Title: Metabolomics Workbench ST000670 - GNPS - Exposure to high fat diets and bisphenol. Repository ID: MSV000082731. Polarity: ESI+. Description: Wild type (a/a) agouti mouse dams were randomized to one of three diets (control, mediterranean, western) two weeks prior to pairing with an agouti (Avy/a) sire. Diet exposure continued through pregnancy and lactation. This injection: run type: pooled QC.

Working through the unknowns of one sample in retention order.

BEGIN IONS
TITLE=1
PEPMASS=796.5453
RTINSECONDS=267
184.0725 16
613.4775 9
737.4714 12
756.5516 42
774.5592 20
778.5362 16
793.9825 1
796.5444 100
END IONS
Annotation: Ion formula probably C44H79NO9P+. A better scan would help confirm this. (p = 0.67).
Annotated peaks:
- 184.0725 C5H15NO4P+
- 737.4714 C41H70O9P+ (C3H9N lost)
- 778.5362 C44H77NO8P+ (H2O lost)
- 796.5444 C44H79NO9P+ precursor

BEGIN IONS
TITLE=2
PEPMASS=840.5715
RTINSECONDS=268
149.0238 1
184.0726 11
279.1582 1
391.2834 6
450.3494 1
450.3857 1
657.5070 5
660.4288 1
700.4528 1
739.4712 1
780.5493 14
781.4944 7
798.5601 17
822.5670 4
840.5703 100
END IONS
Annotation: Losses from the precursor: C2H2O to 798.5601, C2H4O2 to 780.5493. No confident formula. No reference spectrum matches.

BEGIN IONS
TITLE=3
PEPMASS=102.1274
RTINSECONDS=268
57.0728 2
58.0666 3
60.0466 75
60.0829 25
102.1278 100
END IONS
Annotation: Ion formula probably C6H16N+.

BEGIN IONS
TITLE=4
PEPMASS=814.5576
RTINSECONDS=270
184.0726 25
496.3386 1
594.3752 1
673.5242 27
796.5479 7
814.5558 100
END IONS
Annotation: Ion formula probably C44H81NO10P+. Class: Glycerophospholipids. (p = 0.82).
Annotated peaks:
- 184.0726 C5H15NO4P+
- 796.5479 C44H79NO9P+ (H2O lost)
- 814.5558 C44H81NO10P+ precursor

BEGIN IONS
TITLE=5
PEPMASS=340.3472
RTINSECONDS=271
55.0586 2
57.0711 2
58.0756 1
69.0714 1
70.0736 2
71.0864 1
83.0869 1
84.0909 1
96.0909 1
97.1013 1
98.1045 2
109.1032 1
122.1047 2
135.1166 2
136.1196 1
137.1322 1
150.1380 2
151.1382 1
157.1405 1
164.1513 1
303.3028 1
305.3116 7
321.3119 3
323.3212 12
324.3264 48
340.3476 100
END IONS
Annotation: Losses from the precursor: NH3 to 323.3212, H2O + NH3 to 305.3116. No confident formula. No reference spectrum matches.

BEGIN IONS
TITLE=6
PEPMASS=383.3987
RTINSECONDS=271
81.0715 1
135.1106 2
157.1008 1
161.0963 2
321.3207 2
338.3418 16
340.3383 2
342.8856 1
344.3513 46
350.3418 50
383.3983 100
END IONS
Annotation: Ion formula C24H51N2O+; adduct and structure open. A better scan would help confirm this.

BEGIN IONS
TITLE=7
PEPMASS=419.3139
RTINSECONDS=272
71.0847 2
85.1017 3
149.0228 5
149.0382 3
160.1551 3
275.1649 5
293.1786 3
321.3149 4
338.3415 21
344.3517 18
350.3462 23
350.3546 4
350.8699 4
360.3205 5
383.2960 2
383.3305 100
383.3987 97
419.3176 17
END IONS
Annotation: Ion formula probably C26H43O4+. A better scan would help confirm this. Much of the strong signal is not assigned to this ion.

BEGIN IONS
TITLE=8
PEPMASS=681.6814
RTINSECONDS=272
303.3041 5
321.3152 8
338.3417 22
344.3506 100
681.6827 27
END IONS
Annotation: Ranked ion formulas (unconfirmed): C43H89N2O3+, score 0.37. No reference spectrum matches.

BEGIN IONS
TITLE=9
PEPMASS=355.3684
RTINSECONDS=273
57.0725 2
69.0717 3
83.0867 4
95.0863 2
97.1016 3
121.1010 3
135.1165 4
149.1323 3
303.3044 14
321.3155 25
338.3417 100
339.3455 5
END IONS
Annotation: Ion formula probably C22H47N2O+. (p = 0.81).
Annotated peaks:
- 135.1165 C10H15+
- 338.3417 C22H44NO+ (NH3 lost)

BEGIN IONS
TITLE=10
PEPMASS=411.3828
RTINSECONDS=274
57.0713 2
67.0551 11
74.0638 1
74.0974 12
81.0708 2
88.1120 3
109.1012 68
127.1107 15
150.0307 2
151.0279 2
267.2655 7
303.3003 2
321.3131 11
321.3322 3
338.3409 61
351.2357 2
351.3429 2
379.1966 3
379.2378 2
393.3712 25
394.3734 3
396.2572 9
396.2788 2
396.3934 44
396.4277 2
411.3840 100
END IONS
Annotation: Ion formula C26H51O3+; adduct and structure open. A better scan would help confirm this.

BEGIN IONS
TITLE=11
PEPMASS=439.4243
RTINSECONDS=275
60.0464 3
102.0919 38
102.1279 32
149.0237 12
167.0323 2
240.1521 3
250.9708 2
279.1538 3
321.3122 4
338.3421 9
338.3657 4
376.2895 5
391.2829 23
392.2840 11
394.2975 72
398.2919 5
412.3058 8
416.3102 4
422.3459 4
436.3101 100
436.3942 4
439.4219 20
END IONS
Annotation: By mass alone: 102.1279 C6H16N+, 102.0919 C5H12NO+. No confident formula. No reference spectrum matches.

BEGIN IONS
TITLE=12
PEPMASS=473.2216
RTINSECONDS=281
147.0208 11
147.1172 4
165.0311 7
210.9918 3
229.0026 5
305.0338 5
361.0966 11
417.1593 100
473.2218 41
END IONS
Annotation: Losses from the precursor: C4H8 to 417.1593. Ranked ion formulas (unconfirmed): C23H39O6P2+, score 0.12. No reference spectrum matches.

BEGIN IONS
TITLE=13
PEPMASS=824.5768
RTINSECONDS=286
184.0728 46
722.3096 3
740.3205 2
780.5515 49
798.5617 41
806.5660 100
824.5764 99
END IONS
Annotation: Ion C46H83NO9P+, likely [M+H]+ of C46H82NO9P; structure open. Class: Glycerophospholipids. (p = 0.90).
Annotated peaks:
- 184.0728 C5H15NO4P+
- 780.5515 C44H79NO8P+ (C2H4O lost)
- 798.5617 C44H81NO9P+ (C2H2 lost)
- 806.5660 C46H81NO8P+ (H2O lost)
- 824.5764 C46H83NO9P+ precursor

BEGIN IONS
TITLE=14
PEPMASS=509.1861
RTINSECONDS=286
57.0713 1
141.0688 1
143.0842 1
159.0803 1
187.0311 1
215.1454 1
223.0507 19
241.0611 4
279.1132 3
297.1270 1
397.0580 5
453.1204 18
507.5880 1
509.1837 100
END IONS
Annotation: Likely metal adduct ion. (p = 0.66)

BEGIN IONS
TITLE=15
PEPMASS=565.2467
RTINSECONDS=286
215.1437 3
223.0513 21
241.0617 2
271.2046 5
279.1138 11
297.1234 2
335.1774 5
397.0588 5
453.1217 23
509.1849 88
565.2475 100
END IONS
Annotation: Ion formula probably C29H43O7P2+. (p = 0.58).
Annotated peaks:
- 223.0513 C11H12O3P+
- 271.2046 C19H27O+
- 279.1138 C15H20O3P+
- 397.0588 C17H19O7P2+ (C12H24 lost)
- 453.1217 C21H27O7P2+ (C8H16 lost)
- 509.1849 C25H35O7P2+ (C4H8 lost)
- 565.2475 C29H43O7P2+ precursor

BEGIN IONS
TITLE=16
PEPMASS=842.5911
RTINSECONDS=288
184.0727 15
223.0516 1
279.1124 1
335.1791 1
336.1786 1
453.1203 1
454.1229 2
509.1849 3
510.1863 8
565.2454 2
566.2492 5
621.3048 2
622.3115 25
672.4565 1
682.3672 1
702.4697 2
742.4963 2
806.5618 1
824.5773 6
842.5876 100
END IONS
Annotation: Ion formula probably C46H85NO10P+.
